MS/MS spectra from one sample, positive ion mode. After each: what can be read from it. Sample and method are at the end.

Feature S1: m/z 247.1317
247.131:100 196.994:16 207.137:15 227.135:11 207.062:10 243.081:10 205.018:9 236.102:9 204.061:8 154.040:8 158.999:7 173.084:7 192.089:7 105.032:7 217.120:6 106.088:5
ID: Best ion formula, uncertain: C13H20NaO3+. This scan alone may not settle the call. RT 260 s.

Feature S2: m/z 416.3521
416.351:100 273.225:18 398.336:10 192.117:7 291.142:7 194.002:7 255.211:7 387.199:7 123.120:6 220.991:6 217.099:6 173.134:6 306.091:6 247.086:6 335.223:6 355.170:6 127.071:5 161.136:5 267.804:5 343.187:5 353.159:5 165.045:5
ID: Best ion formula, uncertain: C27H46NO2+. RT 260 s.

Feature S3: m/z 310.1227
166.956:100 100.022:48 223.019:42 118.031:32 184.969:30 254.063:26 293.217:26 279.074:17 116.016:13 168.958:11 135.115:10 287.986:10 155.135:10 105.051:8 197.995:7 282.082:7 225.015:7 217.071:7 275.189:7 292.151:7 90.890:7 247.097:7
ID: Ion C12H25NO4PS+, likely [M+H]+ of C12H24NO4PS; structure open. This scan alone may not settle the call. RT 260 s.
Annotated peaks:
100.022 C4H6NS+
116.016 C4H6NOS+
166.956 C3H4O4PS+
223.019 C7H12O4PS+ (C5H13N lost)

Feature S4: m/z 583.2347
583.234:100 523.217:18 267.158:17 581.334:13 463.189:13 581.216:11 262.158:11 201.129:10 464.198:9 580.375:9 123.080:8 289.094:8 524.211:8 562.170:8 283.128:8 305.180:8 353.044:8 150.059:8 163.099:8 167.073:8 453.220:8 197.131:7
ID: Best ion formula, uncertain: C26H40NaO13+. This scan alone may not settle the call. RT 261 s.

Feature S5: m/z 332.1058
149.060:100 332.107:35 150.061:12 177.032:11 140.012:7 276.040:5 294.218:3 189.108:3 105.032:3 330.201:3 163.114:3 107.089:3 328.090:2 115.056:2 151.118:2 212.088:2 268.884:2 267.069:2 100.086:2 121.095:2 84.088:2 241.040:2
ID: Ion C16H18N3O3S+, likely [M+H]+ of C16H17N3O3S; structure open. This scan alone may not settle the call. RT 261 s.
Annotated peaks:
149.060 C9H9O2+
332.107 C16H18N3O3S+ precursor

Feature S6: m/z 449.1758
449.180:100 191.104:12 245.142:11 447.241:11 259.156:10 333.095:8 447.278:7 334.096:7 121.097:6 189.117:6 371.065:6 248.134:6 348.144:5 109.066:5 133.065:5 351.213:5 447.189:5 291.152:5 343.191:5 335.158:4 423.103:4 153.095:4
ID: Best ion formula, uncertain: C21H30NaO9+. This scan alone may not settle the call. RT 262 s.

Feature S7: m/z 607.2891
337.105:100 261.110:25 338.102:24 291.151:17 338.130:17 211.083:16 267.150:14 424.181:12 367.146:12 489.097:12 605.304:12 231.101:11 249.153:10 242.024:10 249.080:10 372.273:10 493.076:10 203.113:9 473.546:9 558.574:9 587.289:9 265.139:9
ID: Best ion formula, uncertain: C33H44NaO9+. This scan alone may not settle the call. RT 263 s.
Annotated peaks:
231.101 C14H15O3+
261.110 C13H18NaO4+
337.105 C18H18NaO5+
338.102 C16H18O8+•

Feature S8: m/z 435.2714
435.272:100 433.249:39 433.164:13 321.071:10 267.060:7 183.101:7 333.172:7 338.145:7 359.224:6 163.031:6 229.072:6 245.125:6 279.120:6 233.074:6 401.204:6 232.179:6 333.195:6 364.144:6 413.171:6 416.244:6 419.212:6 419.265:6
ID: Best ion formula, uncertain: C25H39O6+. This scan alone may not settle the call. RT 263 s.

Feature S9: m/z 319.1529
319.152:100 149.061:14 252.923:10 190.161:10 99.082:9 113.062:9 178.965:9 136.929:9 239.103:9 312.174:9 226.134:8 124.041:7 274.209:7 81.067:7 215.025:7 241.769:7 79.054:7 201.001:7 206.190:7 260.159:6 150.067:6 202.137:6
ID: Best ion formula, uncertain: C18H23O5+. This scan alone may not settle the call. RT 264 s.

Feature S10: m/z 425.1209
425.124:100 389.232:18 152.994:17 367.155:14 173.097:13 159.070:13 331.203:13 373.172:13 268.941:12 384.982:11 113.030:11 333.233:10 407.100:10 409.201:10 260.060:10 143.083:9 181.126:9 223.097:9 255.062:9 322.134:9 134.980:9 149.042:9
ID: Best ion formula, uncertain: C21H22NaO8+. This scan alone may not settle the call. RT 265 s.

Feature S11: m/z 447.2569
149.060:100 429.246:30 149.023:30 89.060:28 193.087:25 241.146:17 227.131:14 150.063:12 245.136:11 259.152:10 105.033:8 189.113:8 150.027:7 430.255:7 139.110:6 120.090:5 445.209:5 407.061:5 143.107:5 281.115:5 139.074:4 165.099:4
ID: Best ion formula, uncertain: C22H39O9+. RT 266 s.
Annotated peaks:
89.060 C4H9O2+
105.033 C7H5O+
143.107 C8H15O2+
149.023 C8H5O3+
149.060 C9H9O2+
189.113 C9H17O4+
193.087 C11H13O3+

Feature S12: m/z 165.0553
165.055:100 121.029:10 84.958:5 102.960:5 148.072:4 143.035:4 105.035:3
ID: Best ion formula, uncertain: C9H9O3+. This scan alone may not settle the call. RT 268 s.

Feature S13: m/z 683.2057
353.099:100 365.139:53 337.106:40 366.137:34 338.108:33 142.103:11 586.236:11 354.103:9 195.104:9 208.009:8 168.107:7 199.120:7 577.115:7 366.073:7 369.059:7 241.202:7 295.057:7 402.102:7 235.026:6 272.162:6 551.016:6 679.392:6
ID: Best ion formula, uncertain: C36H36NaO12+. This scan alone may not settle the call. RT 269 s.
Annotated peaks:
295.057 C15H12NaO5+
353.099 C18H18NaO6+
365.139 C22H21O5+

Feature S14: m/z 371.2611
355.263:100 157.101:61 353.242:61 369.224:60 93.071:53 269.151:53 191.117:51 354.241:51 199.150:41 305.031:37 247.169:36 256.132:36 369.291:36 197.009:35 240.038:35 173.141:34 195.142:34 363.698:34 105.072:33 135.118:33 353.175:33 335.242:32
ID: Fragments with one fitting formula: 157.101 C12H13+, 93.071 C7H9+. No formula scored well. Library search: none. RT 269 s.

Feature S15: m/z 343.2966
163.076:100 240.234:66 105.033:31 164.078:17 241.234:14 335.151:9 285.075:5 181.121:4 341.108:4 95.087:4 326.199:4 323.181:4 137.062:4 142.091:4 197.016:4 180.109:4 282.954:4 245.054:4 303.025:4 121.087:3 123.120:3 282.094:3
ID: Best ion formula, uncertain: C19H39N2O3+. This scan alone may not settle the call. RT 270 s.
Annotated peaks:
105.033 C7H5O+
163.076 C10H11O2+
181.121 C11H17O2+

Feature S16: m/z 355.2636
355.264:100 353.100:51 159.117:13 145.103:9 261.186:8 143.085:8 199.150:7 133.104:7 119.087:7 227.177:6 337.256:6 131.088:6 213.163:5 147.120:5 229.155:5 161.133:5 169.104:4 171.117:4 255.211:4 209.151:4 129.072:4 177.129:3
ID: Ion formula C24H35O2+; adduct and structure open. This scan alone may not settle the call. RT 272 s.

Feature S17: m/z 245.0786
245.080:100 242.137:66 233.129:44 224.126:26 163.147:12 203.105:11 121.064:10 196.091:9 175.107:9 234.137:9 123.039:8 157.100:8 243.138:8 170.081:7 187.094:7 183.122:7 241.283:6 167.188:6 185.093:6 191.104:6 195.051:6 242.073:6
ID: Best ion formula, uncertain: C12H14NaO4+. Some main peaks are unassigned, so the spectrum may be mixed. RT 272 s.

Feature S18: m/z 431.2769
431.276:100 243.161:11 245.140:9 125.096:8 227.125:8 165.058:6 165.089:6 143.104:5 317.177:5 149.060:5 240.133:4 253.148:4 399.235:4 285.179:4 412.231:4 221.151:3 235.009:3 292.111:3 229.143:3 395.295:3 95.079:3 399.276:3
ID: Ion formula C24H40NaO5+; adduct and structure open. This scan alone may not settle the call. RT 272 s.

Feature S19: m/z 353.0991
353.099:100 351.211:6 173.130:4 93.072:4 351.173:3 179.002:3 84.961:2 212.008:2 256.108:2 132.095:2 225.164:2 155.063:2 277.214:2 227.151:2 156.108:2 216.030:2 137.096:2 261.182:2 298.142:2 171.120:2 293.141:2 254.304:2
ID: Best ion formula, uncertain: C18H18NaO6+. This scan alone may not settle the call. RT 274 s.

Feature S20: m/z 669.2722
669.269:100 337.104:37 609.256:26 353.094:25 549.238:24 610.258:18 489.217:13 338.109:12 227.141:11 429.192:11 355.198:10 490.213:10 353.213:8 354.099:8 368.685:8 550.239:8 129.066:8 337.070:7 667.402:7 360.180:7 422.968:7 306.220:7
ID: Best ion formula, uncertain: C30H46NaO15+. This scan alone may not settle the call. RT 275 s.
Annotated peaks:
227.141 C14H20NaO+
306.220 C19H30O3+•
353.213 C23H29O3+
355.198 C15H31O9+
360.180 C17H28O8+•
489.217 C19H37O14+
609.256 C30H41O13+ (H5NaO2 lost)
610.258 C28H43NaO13+•
669.269 C30H46NaO15+ precursor

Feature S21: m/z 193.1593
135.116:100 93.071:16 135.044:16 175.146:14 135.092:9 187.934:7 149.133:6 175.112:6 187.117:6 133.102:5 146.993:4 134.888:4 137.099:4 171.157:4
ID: Ion formula C13H21O+; adduct and structure open. This scan alone may not settle the call. RT 276 s.

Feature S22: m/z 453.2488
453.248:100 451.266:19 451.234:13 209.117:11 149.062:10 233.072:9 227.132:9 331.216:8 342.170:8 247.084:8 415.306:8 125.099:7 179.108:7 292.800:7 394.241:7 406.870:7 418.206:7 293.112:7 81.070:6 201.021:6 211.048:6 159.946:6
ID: Best ion formula, uncertain: C24H37O8+. Another ion of the same compound would help confirm this. RT 277 s.

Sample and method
Sample origin: Homo sapiens
MS platform: maXis
Preparation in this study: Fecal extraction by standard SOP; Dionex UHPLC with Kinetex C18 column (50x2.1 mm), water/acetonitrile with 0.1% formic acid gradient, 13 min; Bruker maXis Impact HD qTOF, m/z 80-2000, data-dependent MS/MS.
Material: feces
Data set: Danone fermentation study
